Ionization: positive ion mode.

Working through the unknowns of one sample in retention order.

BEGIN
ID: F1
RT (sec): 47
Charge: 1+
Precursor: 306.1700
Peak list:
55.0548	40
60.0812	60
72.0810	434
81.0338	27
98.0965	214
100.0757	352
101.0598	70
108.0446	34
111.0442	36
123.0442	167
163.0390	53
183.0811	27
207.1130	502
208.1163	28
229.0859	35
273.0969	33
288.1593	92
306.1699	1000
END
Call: Best ion formula, uncertain: C17H24NO4+. Confidence 0.87.
Assigned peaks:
55.0548 C4H7+
60.0812 C3H10N+
72.0810 C4H10N+
81.0338 C5H5O+
98.0965 C6H12N+
100.0757 C5H10NO+
101.0598 C5H9O2+
108.0446 C6H6NO+
111.0442 C6H7O2+
123.0442 C7H7O2+
163.0390 C9H7O3+
229.0859 C14H13O3+
288.1593 C17H22NO3+
306.1699 C17H24NO4+ (precursor)

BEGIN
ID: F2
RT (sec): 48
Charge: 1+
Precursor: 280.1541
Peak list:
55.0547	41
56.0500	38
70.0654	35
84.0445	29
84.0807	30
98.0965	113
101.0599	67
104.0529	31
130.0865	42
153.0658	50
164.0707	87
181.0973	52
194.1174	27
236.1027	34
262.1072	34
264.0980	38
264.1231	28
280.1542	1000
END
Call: Best ion formula, uncertain: C15H22NO4+. Confidence 0.82.
Assigned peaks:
55.0547 C4H7+
56.0500 C3H6N+
70.0654 C4H8N+
84.0445 C4H6NO+
84.0807 C5H10N+
98.0965 C6H12N+
101.0599 C5H9O2+
130.0865 C6H12NO2+
164.0707 C9H10NO2+
194.1174 C11H16NO2+
264.1231 C14H18NO4+
280.1542 C15H22NO4+ (precursor)

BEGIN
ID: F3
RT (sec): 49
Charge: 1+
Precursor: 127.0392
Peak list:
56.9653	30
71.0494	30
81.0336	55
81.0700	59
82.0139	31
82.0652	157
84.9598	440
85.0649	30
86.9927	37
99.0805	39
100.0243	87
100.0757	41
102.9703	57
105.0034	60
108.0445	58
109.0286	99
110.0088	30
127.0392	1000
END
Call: Best ion formula, uncertain: C6H7O3+. A better scan would help confirm this.

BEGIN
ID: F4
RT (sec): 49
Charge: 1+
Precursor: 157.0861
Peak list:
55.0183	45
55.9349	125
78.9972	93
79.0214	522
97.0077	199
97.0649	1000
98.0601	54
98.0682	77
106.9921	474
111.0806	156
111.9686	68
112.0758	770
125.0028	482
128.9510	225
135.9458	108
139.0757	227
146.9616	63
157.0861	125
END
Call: Likely formula C8H12O3 ([M+H]+, ion C8H13O3+). Some main peaks are unassigned, so the spectrum may be mixed.

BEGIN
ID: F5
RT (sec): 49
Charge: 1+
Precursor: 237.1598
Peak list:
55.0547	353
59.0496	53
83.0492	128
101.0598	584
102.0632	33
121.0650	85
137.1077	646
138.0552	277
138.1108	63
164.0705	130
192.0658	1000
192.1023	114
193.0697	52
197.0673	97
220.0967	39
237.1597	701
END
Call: Best ion formula, uncertain: C13H21N2O2+. Confidence 0.75.
Assigned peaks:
55.0547 C4H7+
59.0496 C3H7O+
83.0492 C5H7O+
101.0598 C5H9O2+
121.0650 C8H9O+
137.1077 C8H13N2+
138.0552 C7H8NO2+
164.0705 C9H10NO2+
192.1023 C11H14NO2+
237.1597 C13H21N2O2+ (precursor)

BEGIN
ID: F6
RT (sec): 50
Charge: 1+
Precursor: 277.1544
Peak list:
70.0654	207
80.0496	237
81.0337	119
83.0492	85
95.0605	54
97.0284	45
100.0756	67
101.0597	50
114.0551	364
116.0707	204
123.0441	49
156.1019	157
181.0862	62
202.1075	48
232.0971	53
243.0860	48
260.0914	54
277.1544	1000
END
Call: Best ion formula, uncertain: C15H21N2O3+. Confidence 0.60.
Assigned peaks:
70.0654 C4H8N+
80.0496 C5H6N+
81.0337 C5H5O+
83.0492 C5H7O+
95.0605 C5H7N2+
97.0284 C5H5O2+
100.0756 C5H10NO+
101.0597 C5H9O2+
114.0551 C5H8NO2+
116.0707 C5H10NO2+
123.0441 C7H7O2+
156.1019 C8H14NO2+
181.0862 C10H13O3+
232.0971 C13H14NO3+
277.1544 C15H21N2O3+ (precursor)

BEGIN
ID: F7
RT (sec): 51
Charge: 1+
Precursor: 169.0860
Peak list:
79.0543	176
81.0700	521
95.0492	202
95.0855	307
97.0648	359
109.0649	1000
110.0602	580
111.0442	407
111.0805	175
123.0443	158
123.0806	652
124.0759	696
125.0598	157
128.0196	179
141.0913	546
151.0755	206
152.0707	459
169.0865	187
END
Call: Losses from the precursor: CO to 141.0913, CH2O2 to 123.0806, C2H4O2 to 109.0649, C2H2O3 to 95.0855. Fragments with one fitting formula: 141.0913 C8H13O2+, 125.0598 C7H9O2+, 124.0759 C7H10NO+, 123.0806 C8H11O+, 123.0443 C7H7O2+, 111.0805 C7H11O+, 111.0442 C6H7O2+, 110.0602 C6H8NO+, 109.0649 C7H9O+, 97.0648 C6H9O+, 95.0855 C7H11+, 95.0492 C6H7O+, 81.0700 C6H9+, 79.0543 C6H7+.

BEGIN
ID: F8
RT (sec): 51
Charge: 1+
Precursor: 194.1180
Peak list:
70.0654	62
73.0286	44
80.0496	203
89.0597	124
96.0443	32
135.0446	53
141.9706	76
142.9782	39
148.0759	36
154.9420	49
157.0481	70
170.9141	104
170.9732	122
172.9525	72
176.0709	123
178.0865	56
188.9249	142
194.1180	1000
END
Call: Ion formula C11H16NO2+; adduct and structure open. A better scan would help confirm this.

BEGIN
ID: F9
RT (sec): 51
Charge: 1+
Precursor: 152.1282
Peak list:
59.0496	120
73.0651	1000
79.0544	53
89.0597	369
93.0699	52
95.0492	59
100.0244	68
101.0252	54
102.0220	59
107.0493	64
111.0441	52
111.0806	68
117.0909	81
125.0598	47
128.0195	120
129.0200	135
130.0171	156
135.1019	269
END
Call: [M+NH4]+ of C6H14O3; best candidate, uncertain: 2-(2-Ethoxyethoxy)ethanol, CCOCCOCCO. Likely class: Organooxygen compounds. Confidence 0.70.
Assigned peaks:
59.0496 C3H7O+
73.0651 C4H9O+
89.0597 C4H9O2+
117.0909 C6H13O2+
135.1019 C6H15O3+
Ranked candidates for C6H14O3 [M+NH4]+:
70% 2-(2-Ethoxyethoxy)ethanol, CCOCCOCCO
30% something else

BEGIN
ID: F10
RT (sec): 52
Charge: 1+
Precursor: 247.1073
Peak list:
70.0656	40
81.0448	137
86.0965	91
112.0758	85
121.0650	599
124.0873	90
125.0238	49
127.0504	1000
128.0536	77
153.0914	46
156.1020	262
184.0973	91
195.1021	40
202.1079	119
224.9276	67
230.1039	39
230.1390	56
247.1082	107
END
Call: Likely formula C13H14N2O3 ([M+H]+, ion C13H15N2O3+). Confidence 0.83.
Assigned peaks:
81.0448 C4H5N2+
112.0758 C6H10NO+
121.0650 C8H9O+
125.0238 C6H5O3+
127.0504 C5H7N2O2+
153.0914 C9H13O2+
247.1082 C13H15N2O3+ (precursor)

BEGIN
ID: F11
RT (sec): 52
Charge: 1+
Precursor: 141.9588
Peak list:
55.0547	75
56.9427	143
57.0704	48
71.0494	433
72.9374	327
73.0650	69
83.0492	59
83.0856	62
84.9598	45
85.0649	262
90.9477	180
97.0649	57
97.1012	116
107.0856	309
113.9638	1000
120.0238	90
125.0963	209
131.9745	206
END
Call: Probably not a sample metabolite as such: iron adduct ion, FeC3H4NO2+. Confidence 0.97.

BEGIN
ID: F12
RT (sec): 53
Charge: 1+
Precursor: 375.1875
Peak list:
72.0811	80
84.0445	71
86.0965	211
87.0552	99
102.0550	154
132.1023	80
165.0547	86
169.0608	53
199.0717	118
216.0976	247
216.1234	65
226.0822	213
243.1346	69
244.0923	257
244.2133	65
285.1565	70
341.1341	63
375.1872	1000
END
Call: Best ion formula, uncertain: C15H27N4O7+. Confidence 0.85.
Assigned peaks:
72.0811 C4H10N+
84.0445 C4H6NO+
86.0965 C5H12N+
87.0552 C3H7N2O+
102.0550 C4H8NO2+
132.1023 C6H14NO2+
165.0547 C9H9O3+
169.0608 C7H9N2O3+
199.0717 C8H11N2O4+
216.0976 C8H14N3O4+
216.1234 C10H18NO4+
226.0822 C9H12N3O4+
243.1346 C11H19N2O4+
244.0923 C9H14N3O5+
285.1565 C12H21N4O4+
375.1872 C15H27N4O7+ (precursor)
Ranked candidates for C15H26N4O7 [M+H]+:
13% Asn-Glu-Ile, CCC(C)C(NC(=O)C(CCC(=O)O)NC(=O)C(N)CC(N)=O)C(=O)O
9% Glu-Asn-Ile, CCC(C)C(NC(=O)C(CC(N)=O)NC(=O)C(N)CCC(=O)O)C(=O)O
3% CCC(C)C(NC(=O)C(CCC(=O)O)NC(=O)CNC(=O)CN)C(=O)O (in silico)
3% CC(C)CC(NC(=O)C(CCC(=O)O)NC(=O)CNC(=O)CN)C(=O)O (in silico)
72% something else

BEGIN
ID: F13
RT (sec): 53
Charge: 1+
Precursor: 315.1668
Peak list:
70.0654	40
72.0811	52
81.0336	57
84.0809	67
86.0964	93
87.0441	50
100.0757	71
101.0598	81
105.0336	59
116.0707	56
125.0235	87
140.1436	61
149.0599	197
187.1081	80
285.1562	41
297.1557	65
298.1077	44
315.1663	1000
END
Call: Best ion formula, uncertain: C13H23N4O5+. A better scan would help confirm this. Confidence 0.88.
Assigned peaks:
70.0654 C4H8N+
72.0811 C4H10N+
81.0336 C5H5O+
84.0809 C5H10N+
86.0964 C5H12N+
87.0441 C4H7O2+
100.0757 C5H10NO+
101.0598 C5H9O2+
105.0336 C7H5O+
116.0707 C5H10NO2+
125.0235 C6H5O3+
140.1436 C9H18N+
149.0599 C9H9O2+
187.1081 C8H15N2O3+
285.1562 C12H21N4O4+
297.1557 C13H21N4O4+
315.1663 C13H23N4O5+ (precursor)

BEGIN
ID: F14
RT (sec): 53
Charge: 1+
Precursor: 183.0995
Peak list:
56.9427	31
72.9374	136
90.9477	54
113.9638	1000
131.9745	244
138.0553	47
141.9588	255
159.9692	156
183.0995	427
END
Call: Reads as inorganic or metal-containing ion. Confidence 0.80.

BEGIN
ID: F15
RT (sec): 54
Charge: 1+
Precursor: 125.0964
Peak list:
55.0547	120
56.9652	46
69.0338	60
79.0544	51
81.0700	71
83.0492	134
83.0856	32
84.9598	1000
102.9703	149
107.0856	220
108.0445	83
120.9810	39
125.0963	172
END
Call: Likely formula C8H12O ([M+H]+, ion C8H13O+). Some main peaks are unassigned, so the spectrum may be mixed.

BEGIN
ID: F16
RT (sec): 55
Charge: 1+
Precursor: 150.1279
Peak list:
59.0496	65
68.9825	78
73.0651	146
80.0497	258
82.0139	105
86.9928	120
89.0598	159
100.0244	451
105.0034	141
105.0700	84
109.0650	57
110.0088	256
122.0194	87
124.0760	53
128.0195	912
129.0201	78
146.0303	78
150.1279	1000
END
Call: Best ion formula, uncertain: C10H16N+. This spectrum alone may not be enough to confirm it. Some main peaks are unassigned, so the spectrum may be mixed.

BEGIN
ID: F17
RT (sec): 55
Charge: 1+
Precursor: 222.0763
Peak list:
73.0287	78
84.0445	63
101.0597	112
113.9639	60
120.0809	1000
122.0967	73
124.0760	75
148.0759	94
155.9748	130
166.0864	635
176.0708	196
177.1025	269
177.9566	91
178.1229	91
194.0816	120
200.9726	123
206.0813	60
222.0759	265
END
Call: [M+H]+ of C11H11NO4, probably 2-(oxaldehydoylamino)-3-phenylpropanoic acid, O=CC(=O)NC(Cc1ccccc1)C(=O)O. Likely class: Carboxylic acids and derivatives. Confidence 0.71.
Assigned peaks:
73.0287 C3H5O2+
84.0445 C4H6NO+
101.0597 C5H9O2+
120.0809 C8H10N+ phenylalanine immonium
122.0967 C8H12N+
124.0760 C7H10NO+
148.0759 C9H10NO+
166.0864 C9H12NO2+ (*NC(Cc1ccccc1)C(=O)O)
176.0708 C10H10NO2+
194.0816 C10H12NO3+
222.0759 C11H12NO4+ (precursor)
Ranked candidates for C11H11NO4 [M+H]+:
71% 2-(oxaldehydoylamino)-3-phenylpropanoic acid, O=CC(=O)NC(Cc1ccccc1)C(=O)O
29% something else

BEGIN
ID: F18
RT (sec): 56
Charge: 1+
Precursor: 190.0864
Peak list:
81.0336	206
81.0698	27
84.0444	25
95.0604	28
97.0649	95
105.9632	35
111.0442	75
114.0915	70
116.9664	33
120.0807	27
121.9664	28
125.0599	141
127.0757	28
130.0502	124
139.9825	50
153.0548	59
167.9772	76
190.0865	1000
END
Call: Likely formula C11H11NO2 ([M+H]+, ion C11H12NO2+). Confidence 0.83.
Assigned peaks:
81.0336 C5H5O+
81.0698 C6H9+
84.0444 C4H6NO+
97.0649 C6H9O+
111.0442 C6H7O2+
120.0807 C8H10N+
125.0599 C7H9O2+
190.0865 C11H12NO2+ (precursor)

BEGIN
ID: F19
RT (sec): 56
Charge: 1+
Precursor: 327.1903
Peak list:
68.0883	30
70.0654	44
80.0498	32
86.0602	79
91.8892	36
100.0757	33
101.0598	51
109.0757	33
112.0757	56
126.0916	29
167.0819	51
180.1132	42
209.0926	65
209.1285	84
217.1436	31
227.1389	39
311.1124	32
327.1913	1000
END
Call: Best ion formula, uncertain: C16H27N2O5+. A better scan would help confirm this. Confidence 0.72.
Assigned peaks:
70.0654 C4H8N+
80.0498 C5H6N+
86.0602 C4H8NO+
100.0757 C5H10NO+
101.0598 C5H9O2+
109.0757 C6H9N2+
112.0757 C6H10NO+
126.0916 C7H12NO+
167.0819 C8H11N2O2+
209.0926 C10H13N2O3+
209.1285 C11H17N2O2+
217.1436 C11H21O4+
227.1389 C11H19N2O3+
327.1913 C16H27N2O5+ (precursor)
Ranked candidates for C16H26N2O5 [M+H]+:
27% CC(C)(C)OC(=O)N1CCCC(C(=O)N2CCCC2C(=O)O)C1
73% something else

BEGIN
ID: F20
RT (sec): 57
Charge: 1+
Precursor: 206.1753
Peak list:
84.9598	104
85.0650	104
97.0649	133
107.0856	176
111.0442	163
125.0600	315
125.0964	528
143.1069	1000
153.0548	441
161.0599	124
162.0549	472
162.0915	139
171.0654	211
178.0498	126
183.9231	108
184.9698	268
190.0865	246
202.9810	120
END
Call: Likely formula C10H20O3 ([M+NH4]+, ion C10H24NO3+).

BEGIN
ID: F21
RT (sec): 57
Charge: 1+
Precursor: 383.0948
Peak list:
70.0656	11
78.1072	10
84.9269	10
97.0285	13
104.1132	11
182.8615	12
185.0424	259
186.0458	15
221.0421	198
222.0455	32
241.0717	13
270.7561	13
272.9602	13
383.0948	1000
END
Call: Likely COc1cc(C(=O)OC2OC(CO)C(O)C(O)C2O)cc(O)c1OC or a close isomer (C15H20O10, [M+Na]+). Confidence 0.86.
Assigned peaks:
97.0285 C5H5O2+
185.0424 C6H10NaO5+
221.0421 C9H10NaO5+
241.0717 C11H13O6+
383.0948 C15H20NaO10+ (precursor)
Ranked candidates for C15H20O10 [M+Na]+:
11% Benzoic acid + 1O, 2MeO, O-Hex, COc1cc(C(=O)OC2OC(CO)C(O)C(O)C2O)cc(OC)c1O
10% Glucosyringic acid, COc1cc(C(=O)O)cc(OC)c1OC1OC(CO)C(O)C(O)C1O
5% COc1cc(C(=O)OC2OC(CO)C(O)C(O)C2O)cc(O)c1OC
74% something else

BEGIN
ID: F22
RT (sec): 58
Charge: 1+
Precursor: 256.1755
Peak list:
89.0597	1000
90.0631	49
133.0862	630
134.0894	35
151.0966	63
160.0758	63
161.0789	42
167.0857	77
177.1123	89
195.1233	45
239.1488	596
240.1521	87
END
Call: [M+NH4]+ of C10H22O6, probably pentaethylene glycol, OCCOCCOCCOCCOCCO. Likely class: Organooxygen compounds. Confidence 0.90.
Assigned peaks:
89.0597 C4H9O2+ (*CCOCCO)
133.0862 C6H13O3+ (*CCOCCOCCO)
151.0966 C6H15O4+ (*OCCOCCOCCO)
177.1123 C8H17O4+ (*CCOCCOCCOCCO)
195.1233 C8H19O5+ (*OCCOCCOCCOCCO)
239.1488 C10H23O6+
Ranked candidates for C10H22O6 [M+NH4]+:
90% pentaethylene glycol, OCCOCCOCCOCCOCCO
10% something else

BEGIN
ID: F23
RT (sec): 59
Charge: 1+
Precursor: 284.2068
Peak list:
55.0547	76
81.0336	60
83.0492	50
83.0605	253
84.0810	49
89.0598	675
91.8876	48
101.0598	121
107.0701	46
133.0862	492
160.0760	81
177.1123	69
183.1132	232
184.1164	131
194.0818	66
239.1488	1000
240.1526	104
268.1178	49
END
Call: Likely formula C12H26O6 ([M+NH4]+, ion C12H30NO6+). Likely class: Organooxygen compounds. A better scan would help confirm this. Confidence 0.86.
Assigned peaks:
55.0547 C4H7+
81.0336 C5H5O+
83.0492 C5H7O+
89.0598 C4H9O2+
101.0598 C5H9O2+
107.0701 C4H11O3+
133.0862 C6H13O3+
239.1488 C10H23O6+
Ranked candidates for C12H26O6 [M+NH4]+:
49% 3,6,9,12,15-Pentaoxaheptadecan-1-ol, CCOCCOCCOCCOCCOCCO
51% something else

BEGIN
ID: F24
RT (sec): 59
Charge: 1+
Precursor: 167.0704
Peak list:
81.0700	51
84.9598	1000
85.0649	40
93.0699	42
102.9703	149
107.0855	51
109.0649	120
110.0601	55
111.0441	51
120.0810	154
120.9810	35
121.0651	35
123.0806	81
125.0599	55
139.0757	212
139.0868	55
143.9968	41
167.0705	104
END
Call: Losses from the precursor: CO to 139.0757. Fragments with one fitting formula: 125.0599 C7H9O2+, 123.0806 C8H11O+, 111.0441 C6H7O2+, 110.0601 C6H8NO+, 109.0649 C7H9O+, 107.0855 C8H11+, 81.0700 C6H9+.

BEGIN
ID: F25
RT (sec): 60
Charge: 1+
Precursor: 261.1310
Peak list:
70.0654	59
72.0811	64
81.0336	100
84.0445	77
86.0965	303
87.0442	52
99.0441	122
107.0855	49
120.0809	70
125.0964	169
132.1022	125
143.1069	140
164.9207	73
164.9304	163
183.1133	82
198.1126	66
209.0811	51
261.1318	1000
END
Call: Fragments with one fitting formula: 132.1022 C6H14NO2+, 125.0964 C8H13O+, 120.0809 C8H10N+, 107.0855 C8H11+, 86.0965 C5H12N+, 84.0445 C4H6NO+, 81.0336 C5H5O+, 72.0811 C4H10N+, 70.0654 C4H8N+. Often a marker: 120.0809 (phenylalanine immonium), 86.0965 (leucine or isoleucine immonium), 84.0445 (glutamate or glutamine fragment); isomers are possible.
